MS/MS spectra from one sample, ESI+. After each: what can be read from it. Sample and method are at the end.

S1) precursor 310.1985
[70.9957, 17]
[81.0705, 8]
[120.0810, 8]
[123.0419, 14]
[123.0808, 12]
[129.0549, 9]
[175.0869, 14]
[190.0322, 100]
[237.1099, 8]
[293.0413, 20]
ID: Small ions: 129.0549 C6H9O3+, 81.0705 C6H9+. No confident formula. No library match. It comes off at 9.6 min.

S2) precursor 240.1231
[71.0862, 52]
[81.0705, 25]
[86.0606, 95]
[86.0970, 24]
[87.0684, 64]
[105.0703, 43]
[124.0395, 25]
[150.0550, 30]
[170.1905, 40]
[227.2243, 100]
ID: Tentative composition C12H18NO4+. This ion alone may not settle the call. (p = 0.75). It comes off at 9.6 min.
Peak formulas, by exact mass: 71.0862 = C5H11+; 81.0705 = C6H9+; 86.0606 = C4H8NO+; 86.0970 = C5H12N+; 105.0703 = C8H9+; 124.0395 = C6H6NO2+; 150.0550 = C8H8NO2+

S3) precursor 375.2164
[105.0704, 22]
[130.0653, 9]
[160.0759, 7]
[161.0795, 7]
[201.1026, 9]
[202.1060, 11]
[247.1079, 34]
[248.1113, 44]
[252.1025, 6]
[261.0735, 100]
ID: Tentative composition C22H31O5+. It comes off at 9.6 min.

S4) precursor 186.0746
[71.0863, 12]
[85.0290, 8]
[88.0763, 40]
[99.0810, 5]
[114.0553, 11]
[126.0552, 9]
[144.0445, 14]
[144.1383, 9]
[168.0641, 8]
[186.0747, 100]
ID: Mass differences fit H2O to 168.0641. Small ions: 126.0552 C6H8NO2+, 114.0553 C5H8NO2+, 99.0810 C6H11O+, 88.0763 C4H10NO+. No confident formula. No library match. It comes off at 9.6 min.

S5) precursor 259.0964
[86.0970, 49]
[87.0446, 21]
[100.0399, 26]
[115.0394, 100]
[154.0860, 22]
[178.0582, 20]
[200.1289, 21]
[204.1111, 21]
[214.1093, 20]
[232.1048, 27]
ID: Small ions: 115.0394 C5H7O3+, 100.0399 C4H6NO2+, 87.0446 C4H7O2+, 86.0970 C5H12N+. Commonly read as 86.0970 (leucine or isoleucine immonium), though other structures fit. No confident formula. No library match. It comes off at 9.6 min.

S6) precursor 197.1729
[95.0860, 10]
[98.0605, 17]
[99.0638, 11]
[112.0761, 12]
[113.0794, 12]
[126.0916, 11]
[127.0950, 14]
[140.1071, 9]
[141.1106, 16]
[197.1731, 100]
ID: C12H22NO+; most likely C12H21NO as [M+H]+. No structure assigned. The selected precursor is its M+1 isotope peak. (p = 0.75). It comes off at 9.7 min.

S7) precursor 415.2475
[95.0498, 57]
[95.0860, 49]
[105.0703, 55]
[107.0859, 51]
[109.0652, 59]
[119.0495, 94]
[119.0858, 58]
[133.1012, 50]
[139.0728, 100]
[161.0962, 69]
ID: Small ions: 161.0962 C11H13O+, 133.1012 C10H13+, 119.0858 C9H11+, 109.0652 C7H9O+, 107.0859 C8H11+, 105.0703 C8H9+, 95.0860 C7H11+, 95.0498 C6H7O+. No confident formula. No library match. It comes off at 9.8 min.

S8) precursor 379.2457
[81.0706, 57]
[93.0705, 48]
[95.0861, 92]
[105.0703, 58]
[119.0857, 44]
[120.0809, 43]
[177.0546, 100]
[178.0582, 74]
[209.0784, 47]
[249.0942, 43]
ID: Small ions: 120.0809 C8H10N+, 119.0857 C9H11+, 105.0703 C8H9+, 95.0861 C7H11+, 93.0705 C7H9+, 81.0706 C6H9+. Commonly read as 120.0809 (phenylalanine immonium), though other structures fit. No confident formula. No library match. It comes off at 9.8 min.

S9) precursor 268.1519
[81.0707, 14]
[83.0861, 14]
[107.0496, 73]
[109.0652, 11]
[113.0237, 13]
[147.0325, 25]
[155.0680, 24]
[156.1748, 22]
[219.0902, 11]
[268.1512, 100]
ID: C12H23NNaO4+; most likely C12H23NO4 as [M+Na]+. No structure assigned. Likely class: Carboxylic acids and derivatives. This ion alone may not settle the call. (p = 0.88). It comes off at 9.9 min.
Peak formulas, by exact mass: 81.0707 = C6H9+; 83.0861 = C6H11+; 107.0496 = C7H7O+; 109.0652 = C7H9O+; 113.0237 = C5H5O3+; 155.0680 = C6H12NaO3+; 156.1748 = C10H22N+; 268.1512 = C12H23NNaO4+ (precursor)

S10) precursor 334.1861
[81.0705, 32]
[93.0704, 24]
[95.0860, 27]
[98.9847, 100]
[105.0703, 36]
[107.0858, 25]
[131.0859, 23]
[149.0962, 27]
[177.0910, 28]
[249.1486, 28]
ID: Small ions: 131.0859 C10H11+, 107.0858 C8H11+, 105.0703 C8H9+, 95.0860 C7H11+, 93.0704 C7H9+, 81.0705 C6H9+. No confident formula. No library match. It comes off at 9.9 min.

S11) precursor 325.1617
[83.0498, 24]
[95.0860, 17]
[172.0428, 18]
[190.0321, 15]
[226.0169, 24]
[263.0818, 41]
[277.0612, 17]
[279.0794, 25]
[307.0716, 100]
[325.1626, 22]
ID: Tentative composition C15H26NaO6+. This spectrum alone may not be enough to confirm it. It comes off at 9.9 min.

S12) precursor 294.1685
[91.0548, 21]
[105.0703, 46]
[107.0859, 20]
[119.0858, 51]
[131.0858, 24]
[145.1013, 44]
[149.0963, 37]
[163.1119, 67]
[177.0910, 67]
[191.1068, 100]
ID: Small ions: 163.1119 C11H15O+, 149.0963 C10H13O+, 145.1013 C11H13+, 131.0858 C10H11+, 119.0858 C9H11+, 107.0859 C8H11+, 105.0703 C8H9+, 91.0548 C7H7+. Commonly read as 91.0548 (benzyl or tropylium), though other structures fit. No confident formula. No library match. It comes off at 10.0 min.

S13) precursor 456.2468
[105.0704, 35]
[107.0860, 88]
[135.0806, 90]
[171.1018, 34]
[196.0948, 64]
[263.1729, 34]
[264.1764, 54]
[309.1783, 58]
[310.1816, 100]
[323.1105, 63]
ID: Small ions: 171.1018 C9H15O3+, 135.0806 C9H11O+, 107.0860 C8H11+, 105.0704 C8H9+. No confident formula. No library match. It comes off at 10.2 min.

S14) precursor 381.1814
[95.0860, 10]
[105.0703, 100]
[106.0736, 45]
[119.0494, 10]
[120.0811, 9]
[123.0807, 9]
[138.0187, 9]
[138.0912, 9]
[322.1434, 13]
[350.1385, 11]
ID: C22H25N2O4+; most likely C22H24N2O4 as [M+H]+. No structure assigned. (p = 0.84). It comes off at 10.3 min.
Peak formulas, by exact mass: 95.0860 = C7H11+; 105.0703 = C8H9+; 119.0494 = C8H7O+; 120.0811 = C8H10N+; 123.0807 = C8H11O+; 138.0187 = C6H4NO3+; 138.0912 = C8H12NO+

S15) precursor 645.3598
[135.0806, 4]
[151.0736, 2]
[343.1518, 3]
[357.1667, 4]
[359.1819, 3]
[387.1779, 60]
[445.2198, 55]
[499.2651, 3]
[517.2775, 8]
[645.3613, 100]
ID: Small ions: 135.0806 C9H11O+. Tentative formulas, best first: C31H53N2O12+ 0.39. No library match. It comes off at 10.4 min.

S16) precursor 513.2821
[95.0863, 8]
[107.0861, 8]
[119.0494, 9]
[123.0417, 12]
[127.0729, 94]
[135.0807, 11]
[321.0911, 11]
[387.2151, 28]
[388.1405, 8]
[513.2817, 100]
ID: Tentative composition C28H42NaO7+. (p = 0.82). It comes off at 10.4 min.
Peak formulas, by exact mass: 95.0863 = C7H11+; 107.0861 = C8H11+; 119.0494 = C8H7O+; 123.0417 = C5H8NaO2+; 127.0729 = C5H12NaO2+; 135.0807 = C9H11O+; 387.2151 = C21H32NaO5+; 513.2817 = C28H42NaO7+ (precursor)

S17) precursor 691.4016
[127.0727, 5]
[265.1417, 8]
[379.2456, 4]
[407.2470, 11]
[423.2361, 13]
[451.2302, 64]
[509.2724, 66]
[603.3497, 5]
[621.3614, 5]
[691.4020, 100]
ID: C36H60NaO11+; most likely C36H60O11 as [M+Na]+. No structure assigned. (p = 0.89). It comes off at 10.5 min.
Structure candidates for C36H60O11 [M+Na]+, most likely first: CCC1(C2OC(C3OC(O)(CO)C(C)CC3C)CC2C)CCC(C2(C)CCC3(CC(=O)C(C)C(C(C)C(OC)C(C)C(=O)O)O3)O2)O1 38%; none of these 62%
Peak formulas, by exact mass: 127.0727 = C5H12NaO2+; 265.1417 = C13H22NaO4+; 379.2456 = C20H36NaO5+; 423.2361 = C21H36NaO7+; 451.2302 = C22H36NaO8+; 509.2724 = C25H42NaO9+; 621.3614 = C32H54NaO10+; 691.4020 = C36H60NaO11+ (precursor)

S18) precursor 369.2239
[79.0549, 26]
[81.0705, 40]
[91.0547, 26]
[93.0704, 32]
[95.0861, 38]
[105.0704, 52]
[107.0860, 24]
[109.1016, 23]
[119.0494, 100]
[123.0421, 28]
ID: Small ions: 109.1016 C8H13+, 107.0860 C8H11+, 105.0704 C8H9+, 95.0861 C7H11+, 93.0704 C7H9+, 91.0547 C7H7+, 81.0705 C6H9+, 79.0549 C6H7+. Commonly read as 91.0547 (benzyl or tropylium), though other structures fit. No confident formula. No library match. It comes off at 10.5 min.

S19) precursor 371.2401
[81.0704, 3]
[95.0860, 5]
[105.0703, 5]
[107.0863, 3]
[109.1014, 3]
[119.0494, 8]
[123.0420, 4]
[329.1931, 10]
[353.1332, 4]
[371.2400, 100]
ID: Mass differences fit C3H6 to 329.1931. Small ions: 109.1014 C8H13+, 107.0863 C8H11+, 105.0703 C8H9+, 95.0860 C7H11+, 81.0704 C6H9+. No confident formula. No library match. It comes off at 10.6 min.

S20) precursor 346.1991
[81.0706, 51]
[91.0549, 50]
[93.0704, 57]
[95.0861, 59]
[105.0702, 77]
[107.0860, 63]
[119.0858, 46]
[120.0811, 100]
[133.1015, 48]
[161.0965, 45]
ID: Small ions: 133.1015 C10H13+, 120.0811 C8H10N+, 119.0858 C9H11+, 107.0860 C8H11+, 105.0702 C8H9+, 95.0861 C7H11+, 93.0704 C7H9+, 91.0549 C7H7+, 81.0706 C6H9+. Commonly read as 120.0811 (phenylalanine immonium), 91.0549 (benzyl or tropylium), though other structures fit. Tentative formulas, best first: C18H29NNaO4+ 0.13. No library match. It comes off at 10.6 min.

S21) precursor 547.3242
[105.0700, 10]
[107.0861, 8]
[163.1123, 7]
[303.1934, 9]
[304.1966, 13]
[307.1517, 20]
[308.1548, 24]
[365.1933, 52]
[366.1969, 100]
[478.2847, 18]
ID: Tentative composition C29H48NaO8+. This ion alone may not settle the call. Much of the strong signal is not assigned to this ion. It comes off at 10.6 min.

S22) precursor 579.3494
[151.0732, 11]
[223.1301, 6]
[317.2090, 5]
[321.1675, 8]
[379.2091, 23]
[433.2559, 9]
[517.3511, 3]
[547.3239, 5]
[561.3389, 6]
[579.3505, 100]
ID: Mass differences fit CH4O to 547.3239. No confident formula. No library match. It comes off at 10.8 min.

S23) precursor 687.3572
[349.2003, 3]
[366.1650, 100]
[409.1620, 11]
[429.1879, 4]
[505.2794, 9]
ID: No confident formula. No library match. It comes off at 10.8 min.

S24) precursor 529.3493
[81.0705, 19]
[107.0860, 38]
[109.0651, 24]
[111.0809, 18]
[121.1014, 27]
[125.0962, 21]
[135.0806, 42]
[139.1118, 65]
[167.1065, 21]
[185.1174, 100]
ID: Small ions: 139.1118 C9H15O+, 135.0806 C9H11O+, 125.0962 C8H13O+, 121.1014 C9H13+, 111.0809 C7H11O+, 109.0651 C7H9O+, 107.0860 C8H11+, 81.0705 C6H9+. Tentative formulas, best first: C30H50NaO6+ 0.28. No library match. It comes off at 10.9 min.

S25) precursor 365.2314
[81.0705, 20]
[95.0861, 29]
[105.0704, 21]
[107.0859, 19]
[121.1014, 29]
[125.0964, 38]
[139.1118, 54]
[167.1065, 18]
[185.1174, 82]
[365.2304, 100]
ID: Small ions: 139.1118 C9H15O+, 125.0964 C8H13O+, 121.1014 C9H13+, 107.0859 C8H11+, 105.0704 C8H9+, 95.0861 C7H11+, 81.0705 C6H9+. Tentative formulas, best first: C21H33O5+ 0.28. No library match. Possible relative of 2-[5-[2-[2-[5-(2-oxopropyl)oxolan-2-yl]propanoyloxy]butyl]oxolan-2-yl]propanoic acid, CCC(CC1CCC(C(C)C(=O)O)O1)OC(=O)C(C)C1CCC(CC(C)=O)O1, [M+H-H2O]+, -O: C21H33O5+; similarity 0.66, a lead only. It comes off at 10.9 min.

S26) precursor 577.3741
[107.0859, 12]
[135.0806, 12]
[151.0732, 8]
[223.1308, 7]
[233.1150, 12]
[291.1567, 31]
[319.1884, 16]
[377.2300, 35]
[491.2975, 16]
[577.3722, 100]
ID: Small ions: 135.0806 C9H11O+, 107.0859 C8H11+. No confident formula. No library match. It comes off at 11.0 min.

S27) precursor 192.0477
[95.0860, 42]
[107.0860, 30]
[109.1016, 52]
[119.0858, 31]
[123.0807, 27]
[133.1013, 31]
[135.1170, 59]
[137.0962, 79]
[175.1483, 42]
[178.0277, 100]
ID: No confident formula. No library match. It comes off at 11.0 min.

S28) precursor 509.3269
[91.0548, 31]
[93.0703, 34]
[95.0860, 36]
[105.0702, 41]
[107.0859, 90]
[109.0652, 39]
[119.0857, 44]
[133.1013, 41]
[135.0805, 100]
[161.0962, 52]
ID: Tentative composition C32H45O5+. (p = 0.79). It comes off at 11.1 min.
Peak formulas, by exact mass: 91.0548 = C7H7+; 93.0703 = C7H9+; 95.0860 = C7H11+; 105.0702 = C8H9+; 107.0859 = C8H11+; 109.0652 = C7H9O+; 119.0857 = C9H11+; 133.1013 = C10H13+; 135.0805 = C9H11O+; 161.0962 = C11H13O+

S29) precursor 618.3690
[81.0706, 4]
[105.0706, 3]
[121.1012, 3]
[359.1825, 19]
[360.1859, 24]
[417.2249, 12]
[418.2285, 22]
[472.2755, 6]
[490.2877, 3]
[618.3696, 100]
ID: Small ions: 121.1012 C9H13+, 105.0706 C8H9+. No confident formula. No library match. It comes off at 11.1 min.

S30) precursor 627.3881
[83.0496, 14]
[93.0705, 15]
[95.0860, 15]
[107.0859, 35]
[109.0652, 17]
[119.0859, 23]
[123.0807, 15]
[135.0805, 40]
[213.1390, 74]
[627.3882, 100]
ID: Small ions: 135.0805 C9H11O+, 123.0807 C8H11O+, 119.0859 C9H11+, 109.0652 C7H9O+, 107.0859 C8H11+, 95.0860 C7H11+, 93.0705 C7H9+, 83.0496 C5H7O+. No confident formula. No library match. It comes off at 11.2 min.

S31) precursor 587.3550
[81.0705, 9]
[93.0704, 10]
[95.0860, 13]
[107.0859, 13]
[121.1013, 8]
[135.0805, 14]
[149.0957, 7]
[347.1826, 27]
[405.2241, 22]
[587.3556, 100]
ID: Small ions: 135.0805 C9H11O+, 121.1013 C9H13+, 107.0859 C8H11+, 95.0860 C7H11+, 93.0704 C7H9+, 81.0705 C6H9+. Tentative formulas, best first: C29H51N2O10+ 0.09. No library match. It comes off at 11.2 min.

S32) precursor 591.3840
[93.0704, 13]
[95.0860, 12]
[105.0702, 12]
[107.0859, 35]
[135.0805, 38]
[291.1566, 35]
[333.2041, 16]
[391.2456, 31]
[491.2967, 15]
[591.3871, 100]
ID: Small ions: 135.0805 C9H11O+, 107.0859 C8H11+, 105.0702 C8H9+, 95.0860 C7H11+, 93.0704 C7H9+. No confident formula. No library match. It comes off at 11.3 min.

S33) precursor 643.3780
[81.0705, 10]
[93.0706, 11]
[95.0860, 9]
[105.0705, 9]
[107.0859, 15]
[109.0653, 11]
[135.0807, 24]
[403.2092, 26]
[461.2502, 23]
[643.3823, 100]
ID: Small ions: 135.0807 C9H11O+, 109.0653 C7H9O+, 107.0859 C8H11+, 105.0705 C8H9+, 95.0860 C7H11+, 93.0706 C7H9+, 81.0705 C6H9+. No confident formula. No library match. It comes off at 11.4 min.

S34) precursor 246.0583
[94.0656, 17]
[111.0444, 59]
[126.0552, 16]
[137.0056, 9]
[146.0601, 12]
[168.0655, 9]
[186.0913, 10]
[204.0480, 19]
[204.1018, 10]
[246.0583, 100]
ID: C13H12NO2S+; most likely C13H11NO2S as [M+H]+. No structure assigned. (p = 0.81). It comes off at 11.4 min.
Peak formulas, by exact mass: 94.0656 = C6H8N+; 111.0444 = C6H7O2+; 126.0552 = C6H8NO2+; 137.0056 = C7H5OS+; 146.0601 = C9H8NO+; 186.0913 = C12H12NO+; 204.0480 = C11H10NOS+; 246.0583 = C13H12NO2S+ (precursor)

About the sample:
Organism listed for the study: Streptomyces
MS platform: Q Exactive
Study design: Streptomyces species, including clavulanic acid producers, were grown on solid media and extracted with methanol (M) or PBS. Extracts were compared by untargeted LC-MS/MS to link metabolites to biosynthetic gene clusters. Runs include overexpression and knockout strains versus wild type, several media, environmental samples, media controls and blanks.
Extract: methanol
Dataset: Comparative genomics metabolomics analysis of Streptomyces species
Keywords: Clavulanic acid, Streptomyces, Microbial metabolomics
